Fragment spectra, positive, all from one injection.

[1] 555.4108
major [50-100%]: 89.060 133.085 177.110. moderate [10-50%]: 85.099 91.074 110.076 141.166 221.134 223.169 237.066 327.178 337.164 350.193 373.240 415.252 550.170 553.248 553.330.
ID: Ion formula probably C28H59O10+. RT 3.9 min.

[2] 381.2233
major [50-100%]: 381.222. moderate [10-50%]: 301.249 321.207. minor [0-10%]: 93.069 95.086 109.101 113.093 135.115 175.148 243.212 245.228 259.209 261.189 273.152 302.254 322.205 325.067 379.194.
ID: Small ions: 109.101 C8H13+, 95.086 C7H11+, 93.069 C7H9+. RT 4.3 min.

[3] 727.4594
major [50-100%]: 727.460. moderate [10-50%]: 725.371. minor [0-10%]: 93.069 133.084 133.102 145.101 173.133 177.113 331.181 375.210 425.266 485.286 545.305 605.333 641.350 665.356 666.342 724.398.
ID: Small ions: 173.133 C13H17+, 145.101 C11H13+. RT 4.5 min.

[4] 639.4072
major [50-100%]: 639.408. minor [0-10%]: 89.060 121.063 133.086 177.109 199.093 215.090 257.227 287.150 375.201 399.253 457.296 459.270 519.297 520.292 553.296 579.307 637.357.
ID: Small ions: 89.060 C4H9O2+. RT 4.5 min.

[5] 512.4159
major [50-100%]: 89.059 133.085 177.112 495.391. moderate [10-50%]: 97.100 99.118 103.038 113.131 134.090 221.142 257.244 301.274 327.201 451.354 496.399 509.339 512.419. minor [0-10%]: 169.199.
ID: [M+NH4]+ of C26H54O8; a weak lead is Dodecylheptaglycol, CCCCCCCCCCCCOCCOCCOCCOCCOCCOCCOCCO or something close to it. Likely class: Organooxygen compounds. (p = 0.55). RT 4.7 min.
Possible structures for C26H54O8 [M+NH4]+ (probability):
- Dodecylheptaglycol, CCCCCCCCCCCCOCCOCCOCCOCCOCCOCCOCCO (55%)
- other (45%)
Peak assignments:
- 89.059: C4H9O2+
- 97.100: C7H13+
- 133.085: C6H13O3+
- 177.112: C8H17O4+
- 221.142: C13H19NO2+•
- 327.201: C14H31O8+
- 495.391: C26H55O8+ (NH3 lost)
- 512.419: C26H58NO8+ precursor

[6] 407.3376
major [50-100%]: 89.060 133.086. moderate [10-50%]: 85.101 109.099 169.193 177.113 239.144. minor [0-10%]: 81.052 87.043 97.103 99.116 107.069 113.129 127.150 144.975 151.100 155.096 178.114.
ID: Small ions: 99.116 C7H15+, 89.060 C4H9O2+, 87.043 C4H7O2+, 85.101 C6H13+. Formula candidates: C22H47O6+ (score 0.41, explains 41%). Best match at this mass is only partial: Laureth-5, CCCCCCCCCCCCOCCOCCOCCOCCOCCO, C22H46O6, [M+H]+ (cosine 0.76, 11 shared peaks). RT 4.8 min.

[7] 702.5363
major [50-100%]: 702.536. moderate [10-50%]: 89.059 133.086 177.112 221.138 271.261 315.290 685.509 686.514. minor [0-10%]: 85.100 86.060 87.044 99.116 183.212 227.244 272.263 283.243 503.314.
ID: [M+NH4]+ of C35H72O12; a weak lead is CCCCCCCCCCCCCOCCOCCOCCOCCOCCOCCOCCOCCOCCOCCOCCO or something close to it. Likely class: Organooxygen compounds. (p = 0.51). RT 4.9 min.
Possible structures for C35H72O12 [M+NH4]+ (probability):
- CCCCCCCCCCCCCOCCOCCOCCOCCOCCOCCOCCOCCOCCOCCOCCO (41%)
- CC(C)CCCCCCCCCCOCCOCCOCCOCCOCCOCCOCCOCCOCCOCCOCCO (7%)
- other (52%)
Peak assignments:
- 85.100: C6H13+
- 87.044: C4H7O2+
- 89.059: C4H9O2+
- 99.116: C7H15+
- 133.086: C6H13O3+
- 177.112: C8H17O4+
- 221.138: C10H21O5+
- 283.243: C21H31+
- 315.290: C19H39O3+
- 685.509: C35H73O12+ (NH3 lost)
- 702.536: C35H76NO12+ precursor

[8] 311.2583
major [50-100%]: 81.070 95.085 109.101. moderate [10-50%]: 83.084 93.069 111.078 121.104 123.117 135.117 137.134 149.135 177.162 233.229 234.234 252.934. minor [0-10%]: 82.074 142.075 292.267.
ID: Ion formula probably C19H35O3+. Another ion of the same compound would help confirm this. (p = 0.57). RT 4.9 min.
Peak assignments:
- 81.070: C6H9+
- 95.085: C7H11+
- 109.101: C8H13+
- 123.117: C9H15+
- 135.117: C10H15+

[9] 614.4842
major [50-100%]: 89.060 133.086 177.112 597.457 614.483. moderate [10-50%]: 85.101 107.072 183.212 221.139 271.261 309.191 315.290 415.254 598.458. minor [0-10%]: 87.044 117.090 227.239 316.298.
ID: [M+NH4]+ of C31H64O10; a weak lead is CCCCCCCCCCCCCOCCOCCOCCOCCOCCOCCOCCOCCOCCO or something close to it. Likely class: Organooxygen compounds. (p = 0.51). RT 4.9 min.
Possible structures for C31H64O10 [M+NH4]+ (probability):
- CCCCCCCCCCCCCOCCOCCOCCOCCOCCOCCOCCOCCOCCO (37%)
- CC(C)CCCCCCCCCCOCCOCCOCCOCCOCCOCCOCCOCCOCCO (6%)
- CCCCCCCCCCC(C)COCCOCCOCCOCCOCCOCCOCCOCCOCCO (4%)
- other (53%)
Peak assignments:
- 85.101: C6H13+
- 87.044: C4H7O2+
- 89.060: C4H9O2+
- 133.086: C6H13O3+
- 177.112: C8H17O4+
- 183.212: C13H27+
- 221.139: C10H21O5+
- 309.191: C14H29O7+
- 315.290: C19H39O3+
- 316.298: C22H38N+
- 415.254: C18H39O10+
- 597.457: C31H65O10+ (NH3 lost)
- 614.483: C31H68NO10+ precursor

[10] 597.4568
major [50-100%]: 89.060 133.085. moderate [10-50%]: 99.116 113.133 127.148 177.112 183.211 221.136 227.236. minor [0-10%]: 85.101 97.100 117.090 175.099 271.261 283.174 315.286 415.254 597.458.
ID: Likely formula C31H64O10 ([M+H]+, ion C31H65O10+). Likely class: Organooxygen compounds. (p = 0.82). RT 5.0 min.
Possible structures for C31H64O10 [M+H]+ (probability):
- CCCCCCCCCCCCCOCCOCCOCCOCCOCCOCCOCCOCCOCCO (35%)
- CCCCCCCCCCC(C)COCCOCCOCCOCCOCCOCCOCCOCCOCCO (4%)
- CC(C)CCCCCCCCCCOCCOCCOCCOCCOCCOCCOCCOCCOCCO (4%)
- CCCCCCCC(CCCCC)OCCOCCOCCOCCOCCOCCOCCOCCOCCO (3%)
- other (54%)
Peak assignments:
- 85.101: C6H13+
- 89.060: C4H9O2+
- 99.116: C7H15+
- 113.133: C8H17+
- 127.148: C9H19+
- 133.085: C6H13O3+
- 177.112: C8H17O4+
- 183.211: C13H27+
- 283.174: C12H27O7+
- 415.254: C18H39O10+
- 597.458: C31H65O10+ precursor

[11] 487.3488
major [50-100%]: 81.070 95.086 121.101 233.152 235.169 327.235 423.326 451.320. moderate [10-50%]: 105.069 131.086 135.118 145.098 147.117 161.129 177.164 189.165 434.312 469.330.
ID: Small ions: 147.117 C11H15+, 131.086 C10H11+, 121.101 C9H13+, 105.069 C8H9+, 95.086 C7H11+, 81.070 C6H9+. RT 5.1 min.

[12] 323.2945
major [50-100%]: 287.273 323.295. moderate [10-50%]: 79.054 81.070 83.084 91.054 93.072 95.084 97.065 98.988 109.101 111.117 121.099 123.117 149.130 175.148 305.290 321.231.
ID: Ion formula C21H39O2+; adduct and structure open. RT 5.1 min.

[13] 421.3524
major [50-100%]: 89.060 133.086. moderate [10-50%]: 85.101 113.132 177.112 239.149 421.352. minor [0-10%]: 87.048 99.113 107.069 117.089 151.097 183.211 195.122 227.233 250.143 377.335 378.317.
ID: [M+H]+ of C23H48O6; a weak lead is 2-[2-[2-[2-(2-tridecoxyethoxy)ethoxy]ethoxy]ethoxy]ethanol, CCCCCCCCCCCCCOCCOCCOCCOCCOCCO or something close to it. Likely class: Organooxygen compounds. (p = 0.51). RT 5.2 min.
Possible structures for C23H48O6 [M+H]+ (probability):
- 2-[2-[2-[2-(2-tridecoxyethoxy)ethoxy]ethoxy]ethoxy]ethanol, CCCCCCCCCCCCCOCCOCCOCCOCCOCCO (43%)
- CC(C)CC(C)CC(C)CC(C)COCCOCCOCCOCCOCCO (4%)
- CC(C)CC(C)CCCC(C)CCOCCOCCOCCOCCOCCO (3%)
- other (50%)
Peak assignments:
- 85.101: C6H13+
- 113.132: C8H17+
- 151.097: C6H15O4+
- 183.211: C13H27+
- 195.122: C8H19O5+
- 239.149: C10H23O6+
- 421.352: C23H49O6+ precursor

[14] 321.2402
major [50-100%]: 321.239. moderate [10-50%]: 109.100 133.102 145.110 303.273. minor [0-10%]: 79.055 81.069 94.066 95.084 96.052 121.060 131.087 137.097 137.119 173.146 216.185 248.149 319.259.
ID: Ion formula C18H34NaO3+; adduct and structure open. Another ion of the same compound would help confirm this. RT 5.2 min.

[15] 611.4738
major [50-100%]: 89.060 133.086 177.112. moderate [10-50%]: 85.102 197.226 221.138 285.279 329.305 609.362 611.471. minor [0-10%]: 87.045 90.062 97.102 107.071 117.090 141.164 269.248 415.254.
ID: [M+H]+ of C32H66O10; a weak lead is CCCCCCCCCCCCCCOCCOCCOCCOCCOCCOCCOCCOCCOCCO or something close to it. Likely class: Organooxygen compounds. (p = 0.51). RT 5.3 min.
Possible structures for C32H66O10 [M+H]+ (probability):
- CCCCCCCCCCCCCCOCCOCCOCCOCCOCCOCCOCCOCCOCCO (40%)
- other (60%)
Peak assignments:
- 85.102: C6H13+
- 87.045: C4H7O2+
- 89.060: C4H9O2+
- 97.102: C7H13+
- 107.071: C4H11O3+
- 117.090: C6H13O2+
- 133.086: C6H13O3+
- 141.164: C10H21+
- 177.112: C8H17O4+
- 197.226: C14H29+
- 221.138: C10H21O5+
- 269.248: C17H33O2+
- 285.279: C18H37O2+
- 329.305: C20H41O3+
- 415.254: C18H39O10+
- 611.471: C32H67O10+ precursor

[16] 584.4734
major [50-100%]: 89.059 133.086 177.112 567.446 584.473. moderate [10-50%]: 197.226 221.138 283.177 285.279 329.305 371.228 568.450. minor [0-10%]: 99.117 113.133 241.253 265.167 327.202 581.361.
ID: [M+NH4]+ of C30H62O9; a weak lead is CCCCCCCCCCCCCCOCCOCCOCCOCCOCCOCCOCCOCCO or something close to it. Likely class: Organooxygen compounds. (p = 0.50). RT 5.3 min.
Possible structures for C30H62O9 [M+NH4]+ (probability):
- CCCCCCCCCCCCCCOCCOCCOCCOCCOCCOCCOCCOCCO (50%)
- other (50%)
Peak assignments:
- 89.059: C4H9O2+
- 99.117: C7H15+
- 113.133: C8H17+
- 133.086: C6H13O3+
- 177.112: C8H17O4+
- 197.226: C14H29+
- 221.138: C10H21O5+
- 241.253: C16H33O+
- 283.177: C15H25NO4+•
- 285.279: C18H37O2+
- 327.202: C14H31O8+
- 371.228: C16H35O9+
- 567.446: C30H63O9+ (NH3 lost)
- 584.473: C30H66NO9+ precursor

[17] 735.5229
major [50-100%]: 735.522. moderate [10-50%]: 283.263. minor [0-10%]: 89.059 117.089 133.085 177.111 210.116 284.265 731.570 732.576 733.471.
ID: Likely formula C37H76O12 ([M+Na]+, ion C37H76NaO12+). Likely class: Organooxygen compounds. Another ion of the same compound would help confirm this. (p = 0.85). RT 5.5 min.
Peak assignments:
- 133.085: C6H13O3+
- 283.263: C18H35O2+
- 735.522: C37H76NaO12+ precursor

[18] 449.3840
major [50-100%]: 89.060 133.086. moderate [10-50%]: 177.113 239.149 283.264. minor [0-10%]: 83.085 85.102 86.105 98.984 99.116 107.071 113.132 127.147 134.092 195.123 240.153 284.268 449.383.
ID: [M+H]+ of C25H52O6; a weak lead is CCCCCCCCCCCCCCCOCCOCCOCCOCCOCCO or something close to it. Likely class: Organooxygen compounds. (p = 0.52). RT 5.9 min.
Possible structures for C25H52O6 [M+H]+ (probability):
- CCCCCCCCCCCCCCCOCCOCCOCCOCCOCCO (40%)
- other (60%)
Peak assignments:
- 83.085: C6H11+
- 85.102: C6H13+
- 99.116: C7H15+
- 107.071: C4H11O3+
- 113.132: C8H17+
- 195.123: C8H19O5+
- 239.149: C10H23O6+
- 449.383: C25H53O6+ precursor

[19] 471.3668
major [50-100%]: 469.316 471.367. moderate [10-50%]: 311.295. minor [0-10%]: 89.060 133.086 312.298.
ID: Ion formula C25H52NaO6+; adduct and structure open. Another ion of the same compound would help confirm this. RT 6.0 min.

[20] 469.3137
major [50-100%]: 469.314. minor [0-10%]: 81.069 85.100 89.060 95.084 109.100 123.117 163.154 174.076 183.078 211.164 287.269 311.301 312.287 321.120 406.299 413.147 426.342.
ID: Ion formula probably C24H46NaO7+. Another ion of the same compound would help confirm this. RT 6.0 min.

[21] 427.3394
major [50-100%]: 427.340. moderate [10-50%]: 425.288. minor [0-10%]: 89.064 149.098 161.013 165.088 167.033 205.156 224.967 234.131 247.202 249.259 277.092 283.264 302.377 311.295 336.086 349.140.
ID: Ion formula probably C23H48NaO5+. Another ion of the same compound would help confirm this. RT 6.1 min.

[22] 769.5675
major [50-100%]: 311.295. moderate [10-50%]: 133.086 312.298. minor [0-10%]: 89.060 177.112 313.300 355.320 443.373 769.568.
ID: [M+H]+ of C40H80O13; a weak lead is CCCCCCCCCCCCCCCCCC(=O)OCCOCCOCCOCCOCCOCCOCCOCCOCCOCCOCCO or something close to it. (p = 0.67). RT 6.2 min.
Possible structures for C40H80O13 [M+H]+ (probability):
- CCCCCCCCCCCCCCCCCC(=O)OCCOCCOCCOCCOCCOCCOCCOCCOCCOCCOCCO (67%)
- other (33%)
Peak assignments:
- 89.060: C4H9O2+
- 133.086: C6H13O3+
- 177.112: C8H17O4+
- 311.295: C20H39O2+
- 769.568: C40H81O13+ precursor

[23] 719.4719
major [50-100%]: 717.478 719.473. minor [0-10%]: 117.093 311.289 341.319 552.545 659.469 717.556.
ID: Ion formula probably C36H70NaO12+. The selected precursor is its M+2 isotope peak. (p = 0.63). RT 6.3 min.

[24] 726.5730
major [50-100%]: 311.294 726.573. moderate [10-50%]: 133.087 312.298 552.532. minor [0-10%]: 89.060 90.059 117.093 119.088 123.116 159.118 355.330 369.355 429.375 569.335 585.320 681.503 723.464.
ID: Likely formula C38H76O11 ([M+NH4]+, ion C38H80NO11+). Likely class: Fatty Acyls. A better scan would help confirm this. (p = 0.90). RT 6.3 min.
Possible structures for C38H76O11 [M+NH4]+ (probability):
- CCCCCCCCCCCCCCCCCC(=O)OCCOCCOCCOCCOCCOCCOCCOCCOCCOCC (39%)
- CCCCCCCCCCCCOCCOCCOCCOCCOCCOCCOCCOCCOCCOC(=O)CCCCCCC (8%)
- CCCCCCCCC=CCCCCCCCCOCCOCCOCCOCCOCCOCCOCCOCCOCCOCCO (7%)
- CCCCCCCCCCCC(=O)OCCOCCOCCOCCOCCOCCOCCOCCOCCOCCCCCCCC (3%)
- other (43%)
Peak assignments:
- 159.118: C12H15+
- 311.294: C20H39O2+
- 552.532: C35H70NO3+
- 726.573: C38H80NO11+ precursor

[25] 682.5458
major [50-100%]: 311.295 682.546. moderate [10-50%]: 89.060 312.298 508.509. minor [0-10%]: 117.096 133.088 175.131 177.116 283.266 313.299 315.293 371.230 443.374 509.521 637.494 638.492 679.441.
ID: [M+NH4]+ of C36H72O10; a weak lead is CCCCCCCCCCCCCCCCCC(=O)OCCOCCOCCOCCOCCOCCOCCOCCOCC or something close to it. Likely class: Fatty Acyls. (p = 0.65). RT 6.4 min.
Possible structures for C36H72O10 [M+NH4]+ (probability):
- CCCCCCCCCCCCCCCCCC(=O)OCCOCCOCCOCCOCCOCCOCCOCCOCC (65%)
- CCCCCCCCC=CCCCCCCCCOCCOCCOCCOCCOCCOCCOCCOCCOCCO (4%)
- other (31%)
Peak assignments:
- 311.295: C20H39O2+
- 508.509: C33H66NO2+
- 682.546: C36H76NO10+ precursor

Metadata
Organism: Homo sapiens
Acquired on: maXis
Preparation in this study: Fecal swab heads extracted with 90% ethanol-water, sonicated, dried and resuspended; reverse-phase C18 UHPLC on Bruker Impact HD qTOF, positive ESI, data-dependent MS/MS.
Extract: 90% ethanol-water
Material: feces (swab extract)
Data set: AMG Veg 500 09222016
